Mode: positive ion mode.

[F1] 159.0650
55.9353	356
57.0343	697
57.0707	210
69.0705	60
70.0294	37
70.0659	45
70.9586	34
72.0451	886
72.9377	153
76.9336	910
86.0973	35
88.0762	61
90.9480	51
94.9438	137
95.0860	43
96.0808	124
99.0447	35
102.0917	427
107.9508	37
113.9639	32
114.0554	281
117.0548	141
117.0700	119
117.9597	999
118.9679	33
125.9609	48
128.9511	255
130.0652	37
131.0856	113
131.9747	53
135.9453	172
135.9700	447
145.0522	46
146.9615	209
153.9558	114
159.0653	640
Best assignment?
Likely formula C7H10O4 ([M+H]+, ion C7H11O4+). Much of the strong signal is not assigned to this ion. It comes off at 550 s.

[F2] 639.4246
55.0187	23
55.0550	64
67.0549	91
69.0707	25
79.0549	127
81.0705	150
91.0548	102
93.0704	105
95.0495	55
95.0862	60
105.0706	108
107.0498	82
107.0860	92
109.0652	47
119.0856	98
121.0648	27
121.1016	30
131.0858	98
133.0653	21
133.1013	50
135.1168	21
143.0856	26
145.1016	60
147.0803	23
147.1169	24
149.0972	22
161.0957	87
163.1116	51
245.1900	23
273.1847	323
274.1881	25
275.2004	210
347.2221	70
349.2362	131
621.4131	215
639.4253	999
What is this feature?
Low-mass fragments fit 163.1116 C11H15O+, 147.1169 C11H15+, 147.0803 C10H11O+, 145.1016 C11H13+, 143.0856 C11H11+, 135.1168 C10H15+, 133.1013 C10H13+, 131.0858 C10H11+, 121.1016 C9H13+, 121.0648 C8H9O+, 119.0856 C9H11+, 109.0652 C7H9O+, 107.0860 C8H11+, 107.0498 C7H7O+, 95.0862 C7H11+, 95.0495 C6H7O+, 93.0704 C7H9+, 91.0548 C7H7+, 81.0705 C6H9+, 79.0549 C6H7+. Often a marker: 91.0548 (benzyl or tropylium); isomers are possible. Formula: undetermined. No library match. It comes off at 573 s.

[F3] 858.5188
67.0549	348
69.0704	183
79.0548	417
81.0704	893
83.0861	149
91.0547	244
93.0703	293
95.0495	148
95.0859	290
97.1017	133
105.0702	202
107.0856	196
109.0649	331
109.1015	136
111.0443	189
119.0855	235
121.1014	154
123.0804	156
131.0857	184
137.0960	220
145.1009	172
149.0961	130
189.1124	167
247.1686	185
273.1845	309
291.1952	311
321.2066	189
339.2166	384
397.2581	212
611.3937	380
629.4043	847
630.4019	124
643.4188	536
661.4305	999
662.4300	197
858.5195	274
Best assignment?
Low-mass fragments fit 149.0961 C10H13O+, 145.1009 C11H13+, 137.0960 C9H13O+, 131.0857 C10H11+, 123.0804 C8H11O+, 121.1014 C9H13+, 119.0855 C9H11+, 111.0443 C6H7O2+, 109.1015 C8H13+, 109.0649 C7H9O+, 107.0856 C8H11+, 105.0702 C8H9+, 97.1017 C7H13+, 95.0859 C7H11+, 95.0495 C6H7O+, 93.0703 C7H9+, 91.0547 C7H7+, 83.0861 C6H11+, 81.0704 C6H9+, 79.0548 C6H7+, 69.0704 C5H9+. Often a marker: 91.0547 (benzyl or tropylium); isomers are possible. Formula: undetermined. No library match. It comes off at 567 s.

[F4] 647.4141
55.0550	103	C4H7+
67.0550	193	C5H7+
69.0705	223	C5H9+
79.0548	300	C6H7+
81.0704	498	C6H9+
91.0548	269	C7H7+
93.0703	245	C7H9+
95.0859	128	C7H11+
97.0651	88	C6H9O+
105.0700	212	C8H9+
107.0495	90	C7H7O+
107.0858	240	C8H11+
109.0651	159	C7H9O+
119.0855	197	C9H11+
121.0650	110	C8H9O+
123.0804	147	C8H11O+
125.0962	120	C8H13O+
131.0857	135	C10H11+
133.1014	126	C10H13+
137.0967	91	C9H13O+
145.1013	126	C11H13+
147.0806	92	C10H11O+
147.1171	91	C11H15+
149.0964	100	C10H13O+
153.0905	202	C9H13O2+
217.1586	146	C15H21O+
245.1535	277	C16H21O2+
263.1645	108	C16H23O3+
275.2001	417	C18H27O2+
337.2009	98	C19H29O5+
349.2368	305	C21H33O4+
593.3813	206
611.3932	999	C37H55O7+
612.3914	176
629.4047	508	C37H57O8+
647.4137	283	C37H59O9+ (precursor)
Best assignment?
Best ion formula, uncertain: C37H59O9+. It comes off at 554 s.

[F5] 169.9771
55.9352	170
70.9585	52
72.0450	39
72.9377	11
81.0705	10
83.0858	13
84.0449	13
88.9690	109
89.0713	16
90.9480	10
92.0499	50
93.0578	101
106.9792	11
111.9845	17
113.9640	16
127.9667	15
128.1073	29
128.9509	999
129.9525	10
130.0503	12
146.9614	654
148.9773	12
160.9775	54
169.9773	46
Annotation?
Reads as inorganic or metal-containing ion. It comes off at 559 s.

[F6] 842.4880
67.0550	268	C5H7+
69.0704	204	C5H9+
79.0548	352	C6H7+
81.0704	478	C6H9+
83.0497	100	C5H7O+
91.0547	272	C7H7+
93.0704	295	C7H9+
95.0497	133	C6H7O+
95.0860	146	C7H11+
97.0653	110	C6H9O+
105.0702	334	C8H9+
107.0497	105	C7H7O+
107.0859	258	C8H11+
109.0650	190	C7H9O+
117.0702	133	C9H9+
119.0857	216	C9H11+
121.0651	158	C8H9O+
121.1014	100	C9H13+
131.0856	153	C10H11+
133.1015	174	C10H13+
135.0807	160	C9H11O+
145.1013	135	C11H13+
161.0967	120	C11H13O+
245.1539	248	C16H21O2+
257.1898	111	C18H25O+
275.2001	890	C18H27O2+
349.2375	412	C21H33O4+
475.3048	121	C28H43O6+
609.3779	116
611.3929	415
627.3871	168
629.4016	245
645.3990	691	C37H57O9+
663.4088	999
664.4103	148
842.4842	110	C43H72NO15+ (precursor)
Identity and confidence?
Best ion formula, uncertain: C43H72NO15+. It comes off at 563 s.

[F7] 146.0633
53.0394	58	C4H5+
55.0551	980	C4H7+
56.0584	26
57.0707	25
58.9958	100	C2H3S+
61.0115	685	C2H5S+
62.9298	345
64.9280	271
65.0063	316	CH5OS+
67.0550	47	C5H7+
70.0658	119	C4H8N+
72.0450	58	C3H6NO+
75.0269	174	C3H7S+
81.0341	189	C5H5O+
82.0657	596	C5H8N+
87.0268	645	C4H7S+
89.0603	27
91.0548	54
98.0605	454	C5H8NO+
99.0445	81
100.0762	41	C5H10NO+
101.0424	590	C5H9S+
103.9558	78
105.0704	66
105.9542	48
118.0653	153
119.0855	28
121.9663	999
122.0197	52
122.9699	62
123.9645	975
127.0392	24
129.0371	169	C6H9OS+
135.9820	73
137.9802	67
146.0632	593	C6H12NOS+ (precursor)
What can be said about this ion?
The ion is C6H12NOS+. It comes off at 550 s.

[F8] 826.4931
67.0549	143	C5H7+
69.0705	147	C5H9+
79.0549	232	C6H7+
81.0704	318	C6H9+
91.0548	223	C7H7+
93.0704	180	C7H9+
95.0496	71	C6H7O+
95.0862	107	C7H11+
97.0654	86	C6H9O+
105.0703	168	C8H9+
107.0859	149	C8H11+
109.0651	143	C7H9O+
117.0701	85	C9H9+
119.0857	189	C9H11+
123.0805	132	C8H11O+
131.0859	102	C10H11+
133.1008	94	C10H13+
135.0805	88	C9H11O+
147.0802	87	C10H11O+
149.0963	70	C10H13O+
153.0911	131	C9H13O2+
161.0961	86	C11H13O+
199.1483	88	C15H19+
217.1585	155	C15H21O+
245.1533	390	C16H21O2+
263.1630	133
275.2003	427	C18H27O2+
337.2009	74	C19H29O5+
349.2368	222	C21H33O4+
593.3767	99
611.3940	999
612.3956	140
629.4041	855	C37H57O8+
630.4084	129
647.4166	210	C37H59O9+
773.4400	69
Best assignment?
Likely formula C43H68O14 ([M+NH4]+, ion C43H72NO14+). It comes off at 552 s.

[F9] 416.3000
55.0550	68	C4H7+
67.0549	86	C5H7+
69.0704	32
71.0498	64	C4H7O+
79.0547	111	C6H7+
81.0704	238	C6H9+
83.0861	55	C6H11+
91.0546	135	C7H7+
93.0703	87	C7H9+
95.0493	24
95.0859	83	C7H11+
97.0648	25
105.0701	74	C8H9+
107.0496	22
107.0859	69	C8H11+
109.0650	117	C7H9O+
109.1019	22
117.0701	34
119.0857	999	C9H11+
120.0889	175
121.1012	34
123.0803	24
131.0855	57	C10H11+
133.0652	23
133.1012	31
145.1015	34
147.1170	29
149.1327	26
159.1169	20
173.1322	32
189.1285	24
275.2001	288
349.2371	850	C21H33O4+
350.2392	58
367.2474	275	C21H35O5+
381.2632	187	C22H37O5+
Identity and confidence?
Likely formula C22H38O6 ([M+NH4]+, ion C22H42NO6+). It comes off at 565 s.

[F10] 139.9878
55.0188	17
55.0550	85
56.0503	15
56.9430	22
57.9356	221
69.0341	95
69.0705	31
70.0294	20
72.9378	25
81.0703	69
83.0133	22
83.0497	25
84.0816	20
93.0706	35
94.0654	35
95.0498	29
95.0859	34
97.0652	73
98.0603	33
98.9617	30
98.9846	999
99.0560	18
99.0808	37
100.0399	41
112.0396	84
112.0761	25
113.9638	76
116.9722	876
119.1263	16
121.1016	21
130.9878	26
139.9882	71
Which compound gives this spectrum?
Formula: undetermined. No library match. It comes off at 561 s.

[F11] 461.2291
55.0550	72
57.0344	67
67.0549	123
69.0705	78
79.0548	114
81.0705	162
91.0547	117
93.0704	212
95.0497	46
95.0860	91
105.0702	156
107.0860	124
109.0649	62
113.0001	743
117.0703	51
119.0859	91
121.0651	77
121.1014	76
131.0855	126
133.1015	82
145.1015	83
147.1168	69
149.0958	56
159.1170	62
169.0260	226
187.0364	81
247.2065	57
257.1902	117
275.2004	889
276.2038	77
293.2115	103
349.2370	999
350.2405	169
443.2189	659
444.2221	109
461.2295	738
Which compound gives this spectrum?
Neutral losses: H2O to 443.2189. Ranked ion formulas (unconfirmed): C22H38O8P+ (score 0.77, explains 88%); C27H34NaO5+ (score 0.20, explains 88%). The first would be C22H37O8P as [M+H]+. If C22H38O8P+: fragments: 443.2189 C22H36O7P+, 349.2370 C21H33O4+, 293.2115 C18H29O3+, 275.2004 C18H27O2+, 257.1902 C18H25O+, 247.2065 C17H27O+, 187.0364 C4H12O6P+, 169.0260 C4H10O5P+, 159.1170 C12H15+, 149.0958 C10H13O+, 147.1168 C11H15+, 145.1015 C11H13+, 133.1015 C10H13+, 131.0855 C10H11+, 121.1014 C9H13+, 121.0651 C8H9O+, 119.0859 C9H11+, 117.0703 C9H9+, 113.0001 CH6O4P+, 109.0649 C7H9O+, 107.0860 C8H11+, 105.0702 C8H9+, 95.0860 C7H11+, 95.0497 C6H7O+, 93.0704 C7H9+, 91.0547 C7H7+, 81.0705 C6H9+, 79.0548 C6H7+, 69.0705 C5H9+, 67.0549 C5H7+, 57.0344 C3H5O+, 55.0550 C4H7+. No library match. It comes off at 559 s.

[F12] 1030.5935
79.0549	132	C6H7+
81.0704	200	C6H9+
83.0860	54	C6H11+
91.0547	119	C7H7+
93.0702	144	C7H9+
95.0859	68	C7H11+
105.0705	114	C8H9+
107.0494	57	C7H7O+
107.0857	92	C8H11+
111.0446	68	C6H7O2+
119.0859	83	C9H11+
121.0647	61	C8H9O+
123.0805	67	C8H11O+
125.0964	55	C8H13O+
131.0859	95	C10H11+
133.1011	53	C10H13+
137.0962	78	C9H13O+
145.1012	55	C11H13+
163.1117	63	C11H15O+
189.1122	53	C9H17O4+
227.1277	57	C12H19O4+
257.1893	65
273.1845	275	C18H25O2+
275.2004	528	C18H27O2+
276.2033	53
291.1958	212	C18H27O3+
293.2107	78	C18H29O3+
349.2371	216	C21H33O4+
621.4135	56
639.4254	999	C39H59O7+
640.4280	159
657.4308	67
671.4511	385	C40H63O8+
689.4622	506	C40H65O9+
690.4619	77
801.4749	59
Annotation?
Likely formula C52H84O19 ([M+NH4]+, ion C52H88NO19+). It comes off at 573 s.

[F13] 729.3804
61.0293	11	C2H5O2+
67.0548	11	C5H7+
69.0341	10	C4H5O+
69.0710	9	C5H9+
73.0291	13	C3H5O2+
79.0548	8	C6H7+
81.0705	13	C6H9+
85.0288	13	C4H5O2+
91.0549	54	C7H7+
97.0289	15	C5H5O2+
101.0231	9	C4H5O3+
105.0703	32	C8H9+
119.0850	10	C9H11+
133.1017	12	C10H13+
153.0895	7	C7H14NaO2+
202.0631	8
315.1947	8
437.1785	136	C20H30NaO9+
515.8452	9
533.2693	59
729.3810	999	C38H58NaO12+ (precursor)
Identity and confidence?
Likely formula C38H58O12 ([M+Na]+, ion C38H58NaO12+). Another ion of the same compound would help confirm this. It comes off at 575 s.

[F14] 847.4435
59.9720	13
67.0550	22	C5H7+
69.0344	19	C4H5O+
79.0548	17	C6H7+
85.0291	19	C4H5O2+
93.0704	15	C7H9+
97.0289	19	C5H5O2+
105.0709	18	C8H9+
109.1019	17	C8H13+
119.0857	17	C9H11+
129.0549	21	C6H9O3+
172.8729	16
243.0842	18	C9H16NaO6+
251.9761	19
315.1064	69	C12H20NaO8+
315.1933	21	C18H28NaO3+
337.4139	17
357.1530	96	C15H26NaO8+
362.6896	18
469.2928	29	C27H42NaO5+
533.2718	23	C27H42NaO9+
579.2833	56
605.2928	217	C30H46NaO11+
847.4435	999	C43H68NaO15+ (precursor)
Identity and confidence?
Best ion formula, uncertain: C43H68NaO15+. It comes off at 563 s.

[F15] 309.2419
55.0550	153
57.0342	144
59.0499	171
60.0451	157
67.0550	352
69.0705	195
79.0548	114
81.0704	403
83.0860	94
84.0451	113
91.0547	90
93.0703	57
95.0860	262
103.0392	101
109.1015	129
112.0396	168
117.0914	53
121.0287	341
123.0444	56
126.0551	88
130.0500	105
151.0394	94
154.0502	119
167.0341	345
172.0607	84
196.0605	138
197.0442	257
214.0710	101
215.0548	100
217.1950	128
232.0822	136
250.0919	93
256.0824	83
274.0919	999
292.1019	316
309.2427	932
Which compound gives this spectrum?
Low-mass fragments fit 123.0444 C7H7O2+, 117.0914 C6H13O2+, 109.1015 C8H13+, 103.0392 C4H7O3+, 95.0860 C7H11+, 93.0703 C7H9+, 91.0547 C7H7+, 83.0860 C6H11+, 81.0704 C6H9+, 79.0548 C6H7+, 69.0705 C5H9+. Formula: undetermined. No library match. It comes off at 567 s.

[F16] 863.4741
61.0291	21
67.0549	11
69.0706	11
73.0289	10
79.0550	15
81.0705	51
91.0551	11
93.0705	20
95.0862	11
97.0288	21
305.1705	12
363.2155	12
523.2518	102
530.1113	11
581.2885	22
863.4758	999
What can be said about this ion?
Low-mass fragments fit 97.0288 C5H5O2+, 95.0862 C7H11+, 93.0705 C7H9+, 73.0289 C3H5O2+. Formula: undetermined. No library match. It comes off at 567 s.

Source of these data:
Sample: run type: pooled QC
Study: MetaboLights MTBLS1550 - GNPS Metabolomics analysis identifies metabolites associated with systemic acquired resistance in Arabidopsis
Accession: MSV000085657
